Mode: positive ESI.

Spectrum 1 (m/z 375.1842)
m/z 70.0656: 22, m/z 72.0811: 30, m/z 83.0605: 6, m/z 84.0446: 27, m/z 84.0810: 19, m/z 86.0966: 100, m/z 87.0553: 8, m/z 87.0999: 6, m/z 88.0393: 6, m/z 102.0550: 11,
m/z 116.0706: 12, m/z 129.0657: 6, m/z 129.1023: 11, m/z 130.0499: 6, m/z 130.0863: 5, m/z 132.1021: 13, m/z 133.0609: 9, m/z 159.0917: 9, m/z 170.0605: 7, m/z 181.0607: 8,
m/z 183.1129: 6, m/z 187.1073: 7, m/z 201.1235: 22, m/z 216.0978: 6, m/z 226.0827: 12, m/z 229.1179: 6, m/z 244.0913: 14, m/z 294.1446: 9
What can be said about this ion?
Tentatively Asn-Glu-Ile, CCC(C)C(NC(=O)C(CCC(=O)O)NC(=O)C(N)CC(N)=O)C(=O)O or a related isomer (C15H26N4O7, [M+H]+). Estimated probability 0.51. Elutes at 48 s.
Annotated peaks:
  294.1446 C14H20N3O4+
  244.0913 C9H14N3O5+
  229.1179 C10H17N2O4+
  226.0827 C9H12N3O4+
  216.0978 C8H14N3O4+
  201.1235 C9H17N2O3+
  187.1073 C8H15N2O3+
  183.1129 C9H15N2O2+
  181.0607 C8H9N2O3+
  170.0605 C11H8NO+
  159.0917 C10H11N2+
  133.0609 C4H9N2O3+
  132.1021 C6H14NO2+
  130.0863 C6H12NO2+
  130.0499 C5H8NO3+
  129.1023 C6H13N2O+
  129.0657 C5H9N2O2+
  116.0706 C5H10NO2+
  102.0550 C4H8NO2+
  88.0393 C3H6NO2+
  87.0553 C3H7N2O+
  86.0966 C5H12N+
  84.0810 C5H10N+
  84.0446 C4H6NO+
  83.0605 C4H7N2+
  72.0811 C4H10N+
  70.0656 C4H8N+

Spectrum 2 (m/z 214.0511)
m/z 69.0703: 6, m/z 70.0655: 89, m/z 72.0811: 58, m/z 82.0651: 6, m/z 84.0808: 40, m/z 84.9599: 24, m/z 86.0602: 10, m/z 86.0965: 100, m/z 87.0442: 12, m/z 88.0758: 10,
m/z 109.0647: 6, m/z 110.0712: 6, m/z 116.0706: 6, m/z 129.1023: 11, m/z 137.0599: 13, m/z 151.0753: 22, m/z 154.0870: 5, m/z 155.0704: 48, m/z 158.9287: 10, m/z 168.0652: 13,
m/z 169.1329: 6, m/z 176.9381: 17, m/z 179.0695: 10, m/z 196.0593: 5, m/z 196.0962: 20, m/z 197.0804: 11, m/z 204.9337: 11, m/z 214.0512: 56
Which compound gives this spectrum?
Formula: undetermined. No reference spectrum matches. Elutes at 49 s.

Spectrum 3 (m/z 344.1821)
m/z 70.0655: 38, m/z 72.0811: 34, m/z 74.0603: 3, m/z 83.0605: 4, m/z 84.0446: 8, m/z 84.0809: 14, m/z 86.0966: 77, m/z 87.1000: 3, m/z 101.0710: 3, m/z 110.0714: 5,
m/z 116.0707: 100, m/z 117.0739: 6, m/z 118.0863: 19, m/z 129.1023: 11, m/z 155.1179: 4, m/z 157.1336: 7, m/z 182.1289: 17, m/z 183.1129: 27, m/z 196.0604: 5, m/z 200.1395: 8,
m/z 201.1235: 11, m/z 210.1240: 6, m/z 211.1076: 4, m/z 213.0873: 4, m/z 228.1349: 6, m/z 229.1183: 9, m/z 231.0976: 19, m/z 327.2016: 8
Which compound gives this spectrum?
Tentatively Leu-Asp-Pro, CC(C)CC(N)C(=O)NC(CC(=O)O)C(=O)N1CCCC1C(=O)O or a related isomer (C15H25N3O6, [M+H]+). Estimated probability 0.51. Elutes at 50 s.
Structure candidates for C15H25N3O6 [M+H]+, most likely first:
  Leu-Asp-Pro, CC(C)CC(N)C(=O)NC(CC(=O)O)C(=O)N1CCCC1C(=O)O 0.17
  Ile-Asp-Pro, CCC(C)C(N)C(=O)NC(CC(=O)O)C(=O)N1CCCC1C(=O)O 0.08
  none of these 0.75
Annotated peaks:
  231.0976 C9H15N2O5+
  229.1183 C10H17N2O4+
  228.1349 C10H18N3O3+
  211.1076 C10H15N2O3+
  210.1240 C10H16N3O2+
  201.1235 C9H17N2O3+
  200.1395 C9H18N3O2+
  196.0604 C9H10NO4+
  183.1129 C9H15N2O2+
  182.1289 C9H16N3O+
  157.1336 C8H17N2O+
  155.1179 C8H15N2O+
  129.1023 C6H13N2O+
  118.0863 C5H12NO2+
  116.0707 C5H10NO2+
  110.0714 C5H8N3+
  86.0966 C5H12N+
  84.0809 C5H10N+
  84.0446 C4H6NO+
  72.0811 C4H10N+
  70.0655 C4H8N+

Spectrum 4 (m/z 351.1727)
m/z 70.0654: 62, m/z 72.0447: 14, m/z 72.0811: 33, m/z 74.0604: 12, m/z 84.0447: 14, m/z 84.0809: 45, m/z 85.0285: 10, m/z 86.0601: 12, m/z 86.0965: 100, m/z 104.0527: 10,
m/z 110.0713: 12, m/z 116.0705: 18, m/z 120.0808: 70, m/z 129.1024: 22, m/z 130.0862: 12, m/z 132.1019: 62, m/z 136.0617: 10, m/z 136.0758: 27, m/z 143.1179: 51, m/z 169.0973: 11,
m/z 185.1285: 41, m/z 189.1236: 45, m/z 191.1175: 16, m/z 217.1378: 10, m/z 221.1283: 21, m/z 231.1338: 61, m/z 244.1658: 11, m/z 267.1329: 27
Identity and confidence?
Low-mass fragments fit 129.1024 C6H13N2O+, 120.0808 C8H10N+, 116.0705 C5H10NO2+, 86.0965 C5H12N+, 86.0601 C4H8NO+, 85.0285 C4H5O2+, 84.0809 C5H10N+, 84.0447 C4H6NO+, 74.0604 C3H8NO+, 72.0811 C4H10N+, 72.0447 C3H6NO+, 70.0654 C4H8N+. Commonly read as 120.0808 (phenylalanine immonium), 86.0965 (leucine or isoleucine immonium), 84.0809 (lysine or pipecolate immonium), though other structures fit. Formula: undetermined. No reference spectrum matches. Elutes at 50 s.

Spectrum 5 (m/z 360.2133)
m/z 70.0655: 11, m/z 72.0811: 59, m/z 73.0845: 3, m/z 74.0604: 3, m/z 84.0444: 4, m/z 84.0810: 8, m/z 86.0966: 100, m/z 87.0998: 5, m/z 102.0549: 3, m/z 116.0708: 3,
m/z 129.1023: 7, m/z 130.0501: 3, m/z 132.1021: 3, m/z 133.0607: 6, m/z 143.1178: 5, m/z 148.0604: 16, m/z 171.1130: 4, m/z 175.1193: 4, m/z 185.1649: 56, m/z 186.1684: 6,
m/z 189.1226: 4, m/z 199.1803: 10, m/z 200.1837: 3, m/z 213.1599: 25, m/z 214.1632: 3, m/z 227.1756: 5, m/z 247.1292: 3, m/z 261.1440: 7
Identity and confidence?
Tentatively Leu-Val-Glu, CC(C)CC(N)C(=O)NC(C(=O)NC(CCC(=O)O)C(=O)O)C(C)C or a related isomer (C16H29N3O6, [M+H]+). Estimated probability 0.51. Elutes at 51 s.
Structure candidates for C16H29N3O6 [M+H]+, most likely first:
  Leu-Val-Glu, CC(C)CC(N)C(=O)NC(C(=O)NC(CCC(=O)O)C(=O)O)C(C)C 0.08
  Val-Leu-Glu, CC(C)CC(NC(=O)C(N)C(C)C)C(=O)NC(CCC(=O)O)C(=O)O 0.06
  none of these 0.86
Annotated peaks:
  261.1440 C11H21N2O5+
  227.1756 C12H23N2O2+
  213.1599 C11H21N2O2+
  199.1803 C11H23N2O+
  189.1226 C8H17N2O3+
  185.1649 C10H21N2O+
  171.1130 C8H15N2O2+
  148.0604 C5H10NO4+
  143.1178 C7H15N2O+
  133.0607 C4H9N2O3+
  129.1023 C6H13N2O+
  86.0966 C5H12N+
  84.0810 C5H10N+
  72.0811 C4H10N+
  70.0655 C4H8N+

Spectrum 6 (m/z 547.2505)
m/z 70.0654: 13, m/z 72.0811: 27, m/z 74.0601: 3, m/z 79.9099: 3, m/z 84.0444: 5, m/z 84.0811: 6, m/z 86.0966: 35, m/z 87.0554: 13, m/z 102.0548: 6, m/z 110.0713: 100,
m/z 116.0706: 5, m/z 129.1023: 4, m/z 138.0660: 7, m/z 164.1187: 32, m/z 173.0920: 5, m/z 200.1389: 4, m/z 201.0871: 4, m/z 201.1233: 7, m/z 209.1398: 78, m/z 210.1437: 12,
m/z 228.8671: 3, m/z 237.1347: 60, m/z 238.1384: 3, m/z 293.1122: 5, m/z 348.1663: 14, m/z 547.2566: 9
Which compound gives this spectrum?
Likely formula C25H34N6O8 ([M+H]+, ion C25H35N6O8+). This scan alone may not settle the call. Estimated probability 0.81. Elutes at 51 s.
Structure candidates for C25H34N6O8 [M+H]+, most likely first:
  CC(C)C(NC(=O)C(N)Cc1cnc[nH]1)C(=O)NC(CCC(=O)O)C(=O)NC(Cc1ccc(O)cc1)C(=O)O (in silico) 0.12
  none of these 0.88
Annotated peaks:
  547.2566 C25H35N6O8+ precursor
  293.1122 C14H17N2O5+
  237.1347 C11H17N4O2+
  209.1398 C10H17N4O+
  201.1233 C9H17N2O3+
  173.0920 C7H13N2O3+
  164.1187 C9H14N3+
  138.0660 C6H8N3O+
  116.0706 C5H10NO2+
  110.0713 C5H8N3+
  102.0548 C4H8NO2+
  87.0554 C3H7N2O+
  86.0966 C5H12N+
  84.0811 C5H10N+
  84.0444 C4H6NO+
  72.0811 C4H10N+
  70.0654 C4H8N+

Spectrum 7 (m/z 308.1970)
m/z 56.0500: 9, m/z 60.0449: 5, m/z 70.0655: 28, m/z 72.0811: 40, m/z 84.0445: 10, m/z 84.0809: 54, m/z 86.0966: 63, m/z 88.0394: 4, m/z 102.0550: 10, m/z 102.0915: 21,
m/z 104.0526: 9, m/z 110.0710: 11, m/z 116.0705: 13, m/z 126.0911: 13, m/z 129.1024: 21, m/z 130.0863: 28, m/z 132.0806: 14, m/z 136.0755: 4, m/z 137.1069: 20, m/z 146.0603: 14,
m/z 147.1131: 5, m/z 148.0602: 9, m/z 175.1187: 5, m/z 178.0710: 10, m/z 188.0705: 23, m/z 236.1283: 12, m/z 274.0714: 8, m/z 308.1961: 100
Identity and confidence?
Tentative composition C16H26N3O3+. This scan alone may not settle the call. Estimated probability 0.70. Elutes at 52 s.
Annotated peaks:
  308.1961 C16H26N3O3+ precursor
  236.1283 C13H18NO3+
  147.1131 C6H15N2O2+
  146.0603 C9H8NO+
  137.1069 C8H13N2+
  136.0755 C8H10NO+
  132.0806 C9H10N+
  130.0863 C6H12NO2+
  129.1024 C6H13N2O+
  126.0911 C7H12NO+
  116.0705 C5H10NO2+
  110.0710 C5H8N3+
  102.0915 C5H12NO+
  102.0550 C4H8NO2+
  88.0394 C3H6NO2+
  86.0966 C5H12N+
  84.0809 C5H10N+
  84.0445 C4H6NO+
  72.0811 C4H10N+
  70.0655 C4H8N+
  60.0449 C2H6NO+
  56.0500 C3H6N+

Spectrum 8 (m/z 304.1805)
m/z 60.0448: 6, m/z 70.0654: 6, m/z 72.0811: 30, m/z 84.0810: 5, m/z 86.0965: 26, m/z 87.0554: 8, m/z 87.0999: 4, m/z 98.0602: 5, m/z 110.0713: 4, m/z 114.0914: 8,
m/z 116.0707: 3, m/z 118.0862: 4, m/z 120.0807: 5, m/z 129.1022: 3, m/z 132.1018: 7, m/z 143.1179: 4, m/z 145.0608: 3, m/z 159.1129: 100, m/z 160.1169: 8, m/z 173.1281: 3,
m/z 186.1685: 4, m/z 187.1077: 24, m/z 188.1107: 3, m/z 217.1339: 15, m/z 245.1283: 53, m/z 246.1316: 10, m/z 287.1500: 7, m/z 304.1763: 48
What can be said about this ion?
Low-mass fragments fit 87.0554 C3H7N2O+, 86.0965 C5H12N+, 84.0810 C5H10N+, 72.0811 C4H10N+, 70.0654 C4H8N+, 60.0448 C2H6NO+. Commonly read as 86.0965 (leucine or isoleucine immonium), though other structures fit. Formula: undetermined. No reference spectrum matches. Elutes at 52 s.

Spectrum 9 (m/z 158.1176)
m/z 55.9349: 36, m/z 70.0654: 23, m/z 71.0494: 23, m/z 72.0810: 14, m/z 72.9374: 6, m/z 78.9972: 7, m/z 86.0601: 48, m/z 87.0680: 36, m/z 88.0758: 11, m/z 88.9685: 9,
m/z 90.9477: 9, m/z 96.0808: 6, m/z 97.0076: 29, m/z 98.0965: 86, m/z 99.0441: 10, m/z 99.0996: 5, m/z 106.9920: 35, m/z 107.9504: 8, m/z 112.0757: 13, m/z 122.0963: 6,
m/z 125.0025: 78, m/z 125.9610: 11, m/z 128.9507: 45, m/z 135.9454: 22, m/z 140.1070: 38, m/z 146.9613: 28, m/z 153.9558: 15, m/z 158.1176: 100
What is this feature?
Tentative composition C8H16NO2+. This scan alone may not settle the call. Elutes at 52 s.

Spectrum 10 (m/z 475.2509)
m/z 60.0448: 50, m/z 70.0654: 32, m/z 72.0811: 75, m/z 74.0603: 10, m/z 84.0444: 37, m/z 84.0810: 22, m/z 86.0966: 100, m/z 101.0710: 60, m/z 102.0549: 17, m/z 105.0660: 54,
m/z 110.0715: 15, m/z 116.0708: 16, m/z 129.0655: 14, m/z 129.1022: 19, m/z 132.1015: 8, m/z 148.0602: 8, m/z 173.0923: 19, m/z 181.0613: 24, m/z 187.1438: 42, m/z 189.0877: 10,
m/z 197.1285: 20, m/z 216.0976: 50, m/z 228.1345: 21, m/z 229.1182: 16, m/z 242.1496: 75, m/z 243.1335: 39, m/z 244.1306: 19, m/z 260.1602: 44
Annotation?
Likely formula C19H34N6O8 ([M+H]+, ion C19H35N6O8+). Class: Polypeptides. This scan alone may not settle the call. Estimated probability 0.85. Elutes at 53 s.
Structure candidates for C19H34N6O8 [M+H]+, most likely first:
  CC(C)CC(NC(=O)C(NC(=O)C(CC(N)=O)NC(=O)C(N)CCC(N)=O)C(C)O)C(=O)O (in silico) 0.07
  CCC(C)C(NC(=O)C(NC(=O)C(CC(N)=O)NC(=O)C(N)CCC(N)=O)C(C)O)C(=O)O (in silico) 0.03
  none of these 0.90
Annotated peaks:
  260.1602 C11H22N3O4+
  243.1335 C11H19N2O4+
  242.1496 C11H20N3O3+
  228.1345 C10H18N3O3+
  216.0976 C8H14N3O4+
  197.1285 C10H17N2O2+
  187.1438 C9H19N2O2+
  181.0613 C8H9N2O3+
  173.0923 C7H13N2O3+
  148.0602 C5H10NO4+
  132.1015 C6H14NO2+
  129.1022 C6H13N2O+
  129.0655 C5H9N2O2+
  116.0708 C5H10NO2+
  110.0715 C5H8N3+
  105.0660 C3H9N2O2+
  102.0549 C4H8NO2+
  101.0710 C4H9N2O+
  86.0966 C5H12N+
  84.0810 C5H10N+
  84.0444 C4H6NO+
  74.0603 C3H8NO+
  72.0811 C4H10N+
  70.0654 C4H8N+
  60.0448 C2H6NO+

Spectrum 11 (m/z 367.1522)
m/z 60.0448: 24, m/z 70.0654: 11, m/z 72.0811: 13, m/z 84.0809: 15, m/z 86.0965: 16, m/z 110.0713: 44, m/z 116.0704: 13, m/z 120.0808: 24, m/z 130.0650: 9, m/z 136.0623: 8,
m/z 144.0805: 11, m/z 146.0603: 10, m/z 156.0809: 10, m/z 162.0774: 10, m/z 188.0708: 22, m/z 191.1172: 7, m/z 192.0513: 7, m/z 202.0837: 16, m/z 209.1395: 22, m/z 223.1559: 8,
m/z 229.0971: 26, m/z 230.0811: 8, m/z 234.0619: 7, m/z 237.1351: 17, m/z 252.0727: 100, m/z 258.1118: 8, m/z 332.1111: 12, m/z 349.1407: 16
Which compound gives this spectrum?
Tentatively 1-beta-D-Glucopyranosyl-L-tryptophan, NC(Cc1cn(C2OC(CO)C(O)C(O)C2O)c2ccccc12)C(=O)O or a related isomer (C17H22N2O7, [M+H]+). Estimated probability 0.69. Elutes at 54 s.
Structure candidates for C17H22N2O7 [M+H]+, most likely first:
  1-beta-D-Glucopyranosyl-L-tryptophan, NC(Cc1cn(C2OC(CO)C(O)C(O)C2O)c2ccccc12)C(=O)O 0.16
  Tryptophan 2-C-mannoside, NC(Cc1c(C2OC(CO)C(O)C(O)C2O)[nH]c2ccccc12)C(=O)O 0.11
  none of these 0.73
Annotated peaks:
  349.1407 C17H21N2O6+
  332.1111 C17H18NO6+
  258.1118 C15H16NO3+
  252.0727 C11H12N2O5+•
  237.1351 C13H19NO3+•
  234.0619 C8H12NO7+
  230.0811 C13H12NO3+
  229.0971 C13H13N2O2+
  192.0513 C6H10NO6+
  191.1172 C11H15N2O+
  188.0708 C11H10NO2+
  156.0809 C11H10N+
  146.0603 C9H8NO+
  144.0805 C10H10N+
  130.0650 C9H8N+
  120.0808 C8H10N+
  116.0704 C5H10NO2+
  86.0965 C5H12N+
  84.0809 C5H10N+
  72.0811 C4H10N+
  70.0654 C4H8N+
  60.0448 C2H6NO+

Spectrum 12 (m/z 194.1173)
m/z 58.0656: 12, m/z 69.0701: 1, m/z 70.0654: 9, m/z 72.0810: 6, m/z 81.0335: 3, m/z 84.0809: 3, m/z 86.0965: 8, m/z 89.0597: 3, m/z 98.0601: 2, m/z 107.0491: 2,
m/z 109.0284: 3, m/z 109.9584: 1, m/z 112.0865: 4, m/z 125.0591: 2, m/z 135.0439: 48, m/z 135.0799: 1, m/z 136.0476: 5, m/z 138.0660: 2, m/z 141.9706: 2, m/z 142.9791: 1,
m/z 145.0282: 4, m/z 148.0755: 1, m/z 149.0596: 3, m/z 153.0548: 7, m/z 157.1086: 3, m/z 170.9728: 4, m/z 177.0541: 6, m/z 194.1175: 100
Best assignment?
Likely formula C11H15NO2 ([M+H]+, ion C11H16NO2+). Estimated probability 0.90. Elutes at 54 s.
Annotated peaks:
  194.1175 C11H16NO2+ precursor
  149.0596 C9H9O2+
  135.0439 C8H7O2+
  125.0591 C7H9O2+
  109.0284 C6H5O2+
  107.0491 C7H7O+
  98.0601 C5H8NO+
  86.0965 C5H12N+
  84.0809 C5H10N+
  81.0335 C5H5O+
  72.0810 C4H10N+
  70.0654 C4H8N+
  58.0656 C3H8N+

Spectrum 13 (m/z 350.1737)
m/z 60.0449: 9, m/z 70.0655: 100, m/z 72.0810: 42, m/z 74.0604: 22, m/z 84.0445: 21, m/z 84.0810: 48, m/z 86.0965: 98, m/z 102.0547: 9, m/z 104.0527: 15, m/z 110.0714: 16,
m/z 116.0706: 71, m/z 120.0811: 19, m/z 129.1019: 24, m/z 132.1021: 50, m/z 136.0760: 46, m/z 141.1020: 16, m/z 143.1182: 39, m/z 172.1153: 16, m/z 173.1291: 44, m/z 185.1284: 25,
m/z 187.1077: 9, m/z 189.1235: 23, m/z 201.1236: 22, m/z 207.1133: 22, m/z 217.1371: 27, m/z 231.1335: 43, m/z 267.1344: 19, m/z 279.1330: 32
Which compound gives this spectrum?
Tentative composition C14H28N3O5S+. The call may need more than this one scan. Estimated probability 0.59. Elutes at 54 s.
Annotated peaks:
  267.1344 C13H19N2O4+
  231.1335 C10H19N2O4+
  217.1371 C10H21N2OS+
  207.1133 C11H15N2O2+
  201.1236 C9H17N2O3+
  189.1235 C8H17N2O3+
  187.1077 C8H15N2O3+
  185.1284 C9H17N2O2+
  173.1291 C8H17N2O2+
  172.1153 C9H18NS+
  143.1182 C7H15N2O+
  141.1020 C7H13N2O+
  136.0760 C8H10NO+
  132.1021 C6H14NO2+
  129.1019 C6H13N2O+
  120.0811 C8H10N+
  116.0706 C5H10NO2+
  110.0714 C5H8N3+
  104.0527 C4H10NS+
  102.0547 C4H8NO2+
  86.0965 C5H12N+
  84.0810 C5H10N+
  84.0445 C4H6NO+
  74.0604 C3H8NO+
  72.0810 C4H10N+
  70.0655 C4H8N+
  60.0449 C2H6NO+

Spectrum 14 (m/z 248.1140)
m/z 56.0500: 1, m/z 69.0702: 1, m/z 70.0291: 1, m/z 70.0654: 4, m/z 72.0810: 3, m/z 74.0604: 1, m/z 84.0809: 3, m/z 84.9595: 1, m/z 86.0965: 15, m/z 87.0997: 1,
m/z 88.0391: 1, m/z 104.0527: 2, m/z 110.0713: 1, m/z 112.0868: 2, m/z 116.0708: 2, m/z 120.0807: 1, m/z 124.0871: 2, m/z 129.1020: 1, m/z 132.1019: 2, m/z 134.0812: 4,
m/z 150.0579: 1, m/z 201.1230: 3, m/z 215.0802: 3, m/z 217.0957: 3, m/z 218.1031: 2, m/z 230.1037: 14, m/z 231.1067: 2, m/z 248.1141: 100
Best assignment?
Tentative composition C10H18NO6+. This scan alone may not settle the call. Estimated probability 0.74. Elutes at 54 s.
Structure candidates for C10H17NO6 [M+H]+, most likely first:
  O=C(O)C1CCCN1C1OCC(O)C(O)C1O 0.07
  O=C(O)C1CCCN1C1OC(CO)C(O)C1O (in silico) 0.05
  O=C(OC1C(CO)OC(O)C1O)C1CCCN1 0.03
  none of these 0.85
Annotated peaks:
  248.1141 C10H18NO6+ precursor
  218.1031 C9H16NO5+
  134.0812 C5H12NO3+
  132.1019 C6H14NO2+
  120.0807 C8H10N+
  116.0708 C5H10NO2+
  88.0391 C3H6NO2+
  86.0965 C5H12N+
  84.0809 C5H10N+
  74.0604 C3H8NO+
  72.0810 C4H10N+
  70.0654 C4H8N+
  70.0291 C3H4NO+
  69.0702 C5H9+
  56.0500 C3H6N+

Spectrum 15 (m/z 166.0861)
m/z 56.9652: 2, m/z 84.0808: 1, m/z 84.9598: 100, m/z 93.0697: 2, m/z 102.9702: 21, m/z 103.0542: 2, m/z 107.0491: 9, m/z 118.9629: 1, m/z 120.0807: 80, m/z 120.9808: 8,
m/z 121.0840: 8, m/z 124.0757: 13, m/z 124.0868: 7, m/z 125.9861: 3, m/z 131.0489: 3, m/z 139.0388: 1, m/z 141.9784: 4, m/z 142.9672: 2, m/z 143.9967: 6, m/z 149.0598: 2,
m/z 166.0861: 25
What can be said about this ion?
Composition C9H12NO2+; not identified further. May be an in-source fragment. Some main peaks are unassigned, so the spectrum may be mixed. Elutes at 54 s.

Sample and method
Organism or sample type: Mus musculus
MS platform: Q Exactive
Study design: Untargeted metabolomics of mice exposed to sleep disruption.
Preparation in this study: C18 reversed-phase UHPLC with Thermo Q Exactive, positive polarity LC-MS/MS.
Treatment: sleep disruption (group not specified)
Method: C18 reversed-phase UHPLC, positive mode, Q Exactive
Strain: C57BL/6N
Dataset: ONR MouseStudy
Accession: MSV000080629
